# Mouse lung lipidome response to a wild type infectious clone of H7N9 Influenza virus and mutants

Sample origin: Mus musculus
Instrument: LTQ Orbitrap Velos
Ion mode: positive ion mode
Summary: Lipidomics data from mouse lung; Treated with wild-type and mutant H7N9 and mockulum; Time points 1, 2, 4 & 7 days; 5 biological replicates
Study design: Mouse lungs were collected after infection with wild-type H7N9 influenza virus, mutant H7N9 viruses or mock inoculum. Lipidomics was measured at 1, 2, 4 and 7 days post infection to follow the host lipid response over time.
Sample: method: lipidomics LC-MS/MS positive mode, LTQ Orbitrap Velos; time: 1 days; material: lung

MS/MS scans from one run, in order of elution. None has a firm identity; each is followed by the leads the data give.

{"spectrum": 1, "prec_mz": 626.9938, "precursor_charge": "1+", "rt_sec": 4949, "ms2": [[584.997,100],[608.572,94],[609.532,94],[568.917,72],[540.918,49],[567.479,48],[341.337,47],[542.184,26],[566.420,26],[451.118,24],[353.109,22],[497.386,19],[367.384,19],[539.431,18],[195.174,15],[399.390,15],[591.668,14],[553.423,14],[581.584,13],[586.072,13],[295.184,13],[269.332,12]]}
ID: Reads as inorganic or metal-containing ion. A better scan would help confirm this. (p = 0.78)

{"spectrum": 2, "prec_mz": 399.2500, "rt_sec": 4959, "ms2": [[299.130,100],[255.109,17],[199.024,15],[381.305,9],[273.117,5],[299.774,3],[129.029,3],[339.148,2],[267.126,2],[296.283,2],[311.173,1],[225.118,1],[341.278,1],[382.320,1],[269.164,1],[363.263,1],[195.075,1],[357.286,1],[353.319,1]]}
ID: The ion is C18H40O7P+. A better scan would help confirm this. Much of the strong signal is not assigned to this ion.

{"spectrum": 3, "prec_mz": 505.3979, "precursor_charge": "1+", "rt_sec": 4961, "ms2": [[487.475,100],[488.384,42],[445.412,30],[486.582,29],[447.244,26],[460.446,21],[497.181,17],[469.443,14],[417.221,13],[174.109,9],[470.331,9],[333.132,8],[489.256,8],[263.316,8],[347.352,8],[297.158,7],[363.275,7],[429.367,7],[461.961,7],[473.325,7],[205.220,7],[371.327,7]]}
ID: Tentative composition C30H53N2O4+. A better scan would help confirm this. Much of the strong signal is not assigned to this ion.

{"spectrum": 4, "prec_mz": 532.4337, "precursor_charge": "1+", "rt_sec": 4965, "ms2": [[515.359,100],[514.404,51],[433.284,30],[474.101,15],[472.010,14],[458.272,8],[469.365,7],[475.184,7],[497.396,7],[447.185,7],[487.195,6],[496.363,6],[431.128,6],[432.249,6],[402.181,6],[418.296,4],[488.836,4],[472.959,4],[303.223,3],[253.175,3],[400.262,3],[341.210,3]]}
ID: Tentative composition C33H58NO4+. A better scan would help confirm this. Much of the strong signal is not assigned to this ion.

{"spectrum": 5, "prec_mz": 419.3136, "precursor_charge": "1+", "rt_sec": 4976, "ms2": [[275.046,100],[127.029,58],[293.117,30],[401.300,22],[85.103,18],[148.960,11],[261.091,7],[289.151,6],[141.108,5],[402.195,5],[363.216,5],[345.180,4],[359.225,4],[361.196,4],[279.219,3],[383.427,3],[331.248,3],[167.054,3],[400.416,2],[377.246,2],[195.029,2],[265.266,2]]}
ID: Tentative composition C26H43O4+. A better scan would help confirm this. Much of the strong signal is not assigned to this ion.

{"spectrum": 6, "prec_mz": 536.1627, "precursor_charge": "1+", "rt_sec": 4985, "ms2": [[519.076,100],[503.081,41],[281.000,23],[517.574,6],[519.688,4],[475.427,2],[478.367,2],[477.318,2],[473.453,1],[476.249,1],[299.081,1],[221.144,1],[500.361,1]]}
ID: Reads as siloxane background ion. A better scan would help confirm this. (p = 0.93)

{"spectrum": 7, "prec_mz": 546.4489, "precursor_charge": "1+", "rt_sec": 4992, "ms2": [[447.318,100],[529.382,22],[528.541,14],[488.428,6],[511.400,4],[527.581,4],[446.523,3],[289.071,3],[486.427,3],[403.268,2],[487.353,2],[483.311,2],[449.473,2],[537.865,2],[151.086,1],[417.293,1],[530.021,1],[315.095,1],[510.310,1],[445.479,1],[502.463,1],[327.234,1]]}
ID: Tentative composition C34H60NO4+. A better scan would help confirm this. Much of the strong signal is not assigned to this ion.

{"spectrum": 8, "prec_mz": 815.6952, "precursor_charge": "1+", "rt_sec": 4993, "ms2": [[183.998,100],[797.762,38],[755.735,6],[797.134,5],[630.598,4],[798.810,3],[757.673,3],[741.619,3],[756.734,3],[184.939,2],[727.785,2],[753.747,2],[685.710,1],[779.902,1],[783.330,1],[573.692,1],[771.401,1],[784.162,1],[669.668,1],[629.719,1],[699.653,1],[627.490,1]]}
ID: Tentative composition C47H96N2O6P+. A better scan would help confirm this. Much of the strong signal is not assigned to this ion.

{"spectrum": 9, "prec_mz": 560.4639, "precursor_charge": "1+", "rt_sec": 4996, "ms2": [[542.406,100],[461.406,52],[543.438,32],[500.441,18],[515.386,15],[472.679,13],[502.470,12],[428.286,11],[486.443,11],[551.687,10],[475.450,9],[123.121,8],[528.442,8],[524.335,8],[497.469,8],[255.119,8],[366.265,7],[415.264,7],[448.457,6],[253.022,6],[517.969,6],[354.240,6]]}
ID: Tentative composition C35H62NO4+. A better scan would help confirm this.

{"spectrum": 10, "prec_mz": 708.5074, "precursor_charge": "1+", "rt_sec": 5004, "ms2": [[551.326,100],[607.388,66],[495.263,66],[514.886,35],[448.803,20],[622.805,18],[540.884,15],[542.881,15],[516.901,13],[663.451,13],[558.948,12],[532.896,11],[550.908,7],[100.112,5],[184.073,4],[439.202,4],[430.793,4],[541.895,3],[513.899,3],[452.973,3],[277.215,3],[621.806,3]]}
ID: Mass differences fit C2H7N to 663.451. Low-mass fragments fit 100.112 C6H14N+. Tentative formulas, best first: C44H71NO4P+, score 0.14. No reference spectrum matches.

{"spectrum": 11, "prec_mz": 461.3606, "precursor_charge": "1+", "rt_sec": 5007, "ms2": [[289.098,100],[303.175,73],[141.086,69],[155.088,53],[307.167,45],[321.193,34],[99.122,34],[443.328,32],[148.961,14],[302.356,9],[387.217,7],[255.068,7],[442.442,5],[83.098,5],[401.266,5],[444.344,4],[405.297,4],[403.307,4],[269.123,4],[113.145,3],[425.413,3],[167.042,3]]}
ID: The ion is C29H49O4+. A better scan would help confirm this. Much of the strong signal is not assigned to this ion.

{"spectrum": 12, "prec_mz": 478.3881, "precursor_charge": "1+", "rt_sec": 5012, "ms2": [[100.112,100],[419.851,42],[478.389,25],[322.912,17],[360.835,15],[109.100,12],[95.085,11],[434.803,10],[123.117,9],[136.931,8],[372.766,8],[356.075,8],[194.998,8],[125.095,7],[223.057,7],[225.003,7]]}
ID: Low-mass fragments fit 123.117 C9H15+, 109.100 C8H13+, 100.112 C6H14N+, 95.085 C7H11+. No confident formula. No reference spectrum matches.

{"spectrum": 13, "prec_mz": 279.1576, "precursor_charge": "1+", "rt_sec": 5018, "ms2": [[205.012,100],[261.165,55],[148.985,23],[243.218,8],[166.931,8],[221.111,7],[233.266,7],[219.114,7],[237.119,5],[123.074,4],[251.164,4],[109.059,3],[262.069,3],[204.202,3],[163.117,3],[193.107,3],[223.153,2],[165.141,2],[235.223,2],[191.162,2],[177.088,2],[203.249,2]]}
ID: The ion is C16H23O4+. A better scan would help confirm this. Much of the strong signal is not assigned to this ion.

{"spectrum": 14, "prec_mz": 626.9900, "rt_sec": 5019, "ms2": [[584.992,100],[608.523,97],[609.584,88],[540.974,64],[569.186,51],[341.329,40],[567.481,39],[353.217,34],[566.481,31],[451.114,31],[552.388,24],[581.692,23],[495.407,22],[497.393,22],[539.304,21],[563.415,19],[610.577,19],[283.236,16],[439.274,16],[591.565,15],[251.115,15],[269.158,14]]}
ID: Reads as inorganic or metal-containing ion. A better scan would help confirm this. (p = 0.78)

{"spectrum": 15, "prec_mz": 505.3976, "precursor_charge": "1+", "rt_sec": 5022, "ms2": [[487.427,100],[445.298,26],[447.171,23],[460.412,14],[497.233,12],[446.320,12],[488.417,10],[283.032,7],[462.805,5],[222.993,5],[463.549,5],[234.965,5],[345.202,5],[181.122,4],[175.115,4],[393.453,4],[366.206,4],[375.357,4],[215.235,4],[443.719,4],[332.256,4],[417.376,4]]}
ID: Tentative composition C30H53N2O4+. A better scan would help confirm this. Much of the strong signal is not assigned to this ion.
